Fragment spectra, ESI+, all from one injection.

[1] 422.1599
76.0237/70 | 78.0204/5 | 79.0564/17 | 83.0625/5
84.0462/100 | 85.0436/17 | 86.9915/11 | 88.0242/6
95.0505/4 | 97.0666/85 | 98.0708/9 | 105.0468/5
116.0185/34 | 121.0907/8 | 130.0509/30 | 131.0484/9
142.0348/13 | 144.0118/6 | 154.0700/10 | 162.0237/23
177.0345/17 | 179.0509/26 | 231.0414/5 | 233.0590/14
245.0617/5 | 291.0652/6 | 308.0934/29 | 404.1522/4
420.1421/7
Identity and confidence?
C16H28N3O8S+; most likely C16H27N3O8S as [M+H]+. No structure assigned. Elutes at 2.2 min.
Peak assignments: m/z 404.1522 C16H26N3O7S+ (H2O lost) | m/z 291.0652 C10H15N2O6S+ (C6H13NO2 lost) | m/z 245.0617 C9H13N2O4S+ (C7H15NO4 lost) | m/z 233.0590 C8H13N2O4S+ (C8H15NO4 lost) | m/z 231.0414 C11H7N2O4+ (C5H21NO4S lost) | m/z 162.0237 C5H8NO3S+ | m/z 154.0700 C8H12NS+ | m/z 144.0118 C5H6NO2S+ | m/z 130.0509 C5H8NO3+ | m/z 116.0185 C4H6NOS+ | m/z 105.0468 C6H5N2+ | m/z 97.0666 C6H9O+ | m/z 95.0505 C6H7O+ | m/z 88.0242 C3H6NS+ | m/z 86.9915 C3H3OS+ | m/z 84.0462 C4H6NO+ | m/z 83.0625 C4H7N2+ | m/z 79.0564 C6H7+ | m/z 78.0204 CH4NO3+ | m/z 76.0237 C2H6NS+

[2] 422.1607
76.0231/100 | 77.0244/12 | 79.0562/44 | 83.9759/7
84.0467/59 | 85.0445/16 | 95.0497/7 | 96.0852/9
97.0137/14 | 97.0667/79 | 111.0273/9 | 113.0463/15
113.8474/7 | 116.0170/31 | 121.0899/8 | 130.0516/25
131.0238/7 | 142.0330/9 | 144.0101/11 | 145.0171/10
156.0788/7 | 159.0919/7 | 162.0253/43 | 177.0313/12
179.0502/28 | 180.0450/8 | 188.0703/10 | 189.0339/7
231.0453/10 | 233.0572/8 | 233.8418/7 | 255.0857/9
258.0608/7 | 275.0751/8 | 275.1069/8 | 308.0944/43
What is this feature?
C16H28N3O8S+; most likely C16H27N3O8S as [M+H]+. No structure assigned. Elutes at 1.9 min.
Peak assignments: m/z 255.0857 C7H15N2O8+ (C9H13NS lost) | m/z 177.0313 C8H5N2O3+ | m/z 162.0253 C5H8NO3S+ | m/z 159.0919 C10H11N2+ | m/z 156.0788 C6H10N3O2+ | m/z 142.0330 C6H8NOS+ | m/z 130.0516 C5H8NO3+ | m/z 116.0170 C4H6NOS+ | m/z 111.0273 C6H7S+ | m/z 97.0667 C6H9O+ | m/z 97.0137 CH5O5+ | m/z 95.0497 C6H7O+ | m/z 84.0467 C4H6NO+ | m/z 79.0562 C6H7+ | m/z 76.0231 C2H6NS+

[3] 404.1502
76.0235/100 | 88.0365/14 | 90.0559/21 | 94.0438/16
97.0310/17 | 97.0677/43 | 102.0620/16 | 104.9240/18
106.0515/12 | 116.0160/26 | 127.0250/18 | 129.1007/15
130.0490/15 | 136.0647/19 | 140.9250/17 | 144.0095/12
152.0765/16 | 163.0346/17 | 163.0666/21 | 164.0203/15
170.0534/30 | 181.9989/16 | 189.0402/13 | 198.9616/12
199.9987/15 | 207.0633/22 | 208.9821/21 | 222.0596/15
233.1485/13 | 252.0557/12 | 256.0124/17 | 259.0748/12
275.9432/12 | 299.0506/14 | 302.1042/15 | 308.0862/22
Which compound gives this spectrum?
Tentative composition C16H26N3O7S+. A better scan would help confirm this. Elutes at 2.2 min.
Peak assignments: m/z 207.0633 C6H11N2O6+ (C10H15NOS lost) | m/z 164.0203 C4H6NO6+ | m/z 163.0346 C8H7N2S+ | m/z 152.0765 C5H14NO2S+ | m/z 127.0250 C2H7O6+ | m/z 106.0515 C3H8NO3+ | m/z 97.0310 C5H5O2+ | m/z 90.0559 C3H8NO2+ | m/z 76.0235 C2H6NS+
Candidates for C16H25N3O7S [M+H]+, with the chance of each: NC(CCC(=O)NC(CSC1CCCC(=O)C1)C(=O)NCC(=O)O)C(=O)O, p=0.25 | CC1C(=O)CCC1SCC(NC(=O)CCC(N)C(=O)O)C(=O)NCC(=O)O (in silico), p=0.03 | not listed, p=0.72

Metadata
Sample origin: Mus musculus
Acquired on: maXis
Material: heart tissue
Health: uninfected control
Project: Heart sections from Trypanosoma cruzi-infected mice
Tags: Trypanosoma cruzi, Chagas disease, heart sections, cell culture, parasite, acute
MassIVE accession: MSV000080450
